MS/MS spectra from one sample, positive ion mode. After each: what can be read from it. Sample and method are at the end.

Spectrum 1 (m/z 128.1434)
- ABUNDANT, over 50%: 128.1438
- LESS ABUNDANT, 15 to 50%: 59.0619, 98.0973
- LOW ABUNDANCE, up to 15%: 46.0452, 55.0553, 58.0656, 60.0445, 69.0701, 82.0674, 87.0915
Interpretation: C8H18N+; most likely C8H17N as [M+H]+. No structure assigned. Observed at 738 s.

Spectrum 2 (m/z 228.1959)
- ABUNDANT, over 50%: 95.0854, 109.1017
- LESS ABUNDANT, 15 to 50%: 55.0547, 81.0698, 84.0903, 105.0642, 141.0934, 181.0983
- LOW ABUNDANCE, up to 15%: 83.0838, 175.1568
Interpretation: Tentatively 1-(heptan-2-ylamino)cyclopentane-1-carboxylic acid, CCCCCC(C)NC1(C(=O)O)CCCC1 (C13H25NO2, [M+H]+). Observed at 740 s.
Annotated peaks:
  109.1017 C8H13+
  95.0854 C7H11+
  81.0698 C6H9+
  55.0547 C4H7+
Candidates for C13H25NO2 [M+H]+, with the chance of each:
  1-(heptan-2-ylamino)cyclopentane-1-carboxylic acid, CCCCCC(C)NC1(C(=O)O)CCCC1 0.52
  other 0.48

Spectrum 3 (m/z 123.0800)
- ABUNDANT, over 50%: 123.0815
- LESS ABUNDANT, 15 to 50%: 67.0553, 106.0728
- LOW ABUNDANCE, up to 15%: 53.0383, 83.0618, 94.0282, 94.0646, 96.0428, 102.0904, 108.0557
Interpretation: The ion is C8H11O+. A better scan would help confirm this. Observed at 743 s.

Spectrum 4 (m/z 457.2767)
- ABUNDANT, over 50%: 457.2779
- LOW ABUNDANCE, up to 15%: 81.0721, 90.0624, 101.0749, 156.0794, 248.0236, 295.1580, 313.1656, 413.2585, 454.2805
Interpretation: Tentative composition C22H42NaO8+. Another ion of the same compound would help confirm this. Observed at 745 s.

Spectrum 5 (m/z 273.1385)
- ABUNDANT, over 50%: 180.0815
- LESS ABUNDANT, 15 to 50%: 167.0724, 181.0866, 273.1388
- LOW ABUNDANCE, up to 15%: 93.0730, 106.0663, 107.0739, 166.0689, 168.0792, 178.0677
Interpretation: C19H17N2+; most likely C19H16N2 as [M+H]+. No structure assigned. A better scan would help confirm this. Observed at 746 s.
Annotated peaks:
  273.1388 precursor
  180.0815 C13H10N+ (C6H7N lost)
  167.0724 C12H9N+•

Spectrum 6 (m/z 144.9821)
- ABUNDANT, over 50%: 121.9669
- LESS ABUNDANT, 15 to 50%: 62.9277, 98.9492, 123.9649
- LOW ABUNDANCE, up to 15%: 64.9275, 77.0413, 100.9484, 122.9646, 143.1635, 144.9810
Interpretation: Reads as inorganic or metal-containing ion. Observed at 749 s.

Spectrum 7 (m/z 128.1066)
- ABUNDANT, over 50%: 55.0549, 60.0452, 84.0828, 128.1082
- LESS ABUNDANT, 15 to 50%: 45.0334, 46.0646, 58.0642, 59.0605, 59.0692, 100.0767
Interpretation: C7H14NO+; most likely C7H13NO as [M+H]+. No structure assigned. A better scan would help confirm this. Observed at 761 s.
Annotated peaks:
  128.1082 precursor
  100.0767 C5H10NO+ (C2H4 lost)
  60.0452 C2H6NO+ (C5H8 lost)
  58.0642 C3H8N+ (C4H6O lost)
  55.0549 C4H7+ (C3H7NO lost)
  46.0646 C2H8N+ (C5H6O lost)
  45.0334 C2H5O+ (C5H9N lost)
Candidates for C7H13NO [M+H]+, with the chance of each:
  N-Cyclohexylformamide, O=CNC1CCCCC1 0.31
  2,2-dimethylpent-3-enamide, CC=CC(C)(C)C(N)=O 0.04
  1-(pyrrolidin-1-yl)propan-2-one, CC(=O)CN1CCCC1 0.03
  other 0.62

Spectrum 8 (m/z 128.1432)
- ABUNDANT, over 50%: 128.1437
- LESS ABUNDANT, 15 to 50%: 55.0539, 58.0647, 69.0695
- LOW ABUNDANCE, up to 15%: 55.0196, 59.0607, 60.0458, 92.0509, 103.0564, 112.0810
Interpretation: The ion is C8H18N+. A better scan would help confirm this. Observed at 762 s.

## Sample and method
Source: Dictyotales
Instrument: UHPLC-ESI-MS qTof
Preparation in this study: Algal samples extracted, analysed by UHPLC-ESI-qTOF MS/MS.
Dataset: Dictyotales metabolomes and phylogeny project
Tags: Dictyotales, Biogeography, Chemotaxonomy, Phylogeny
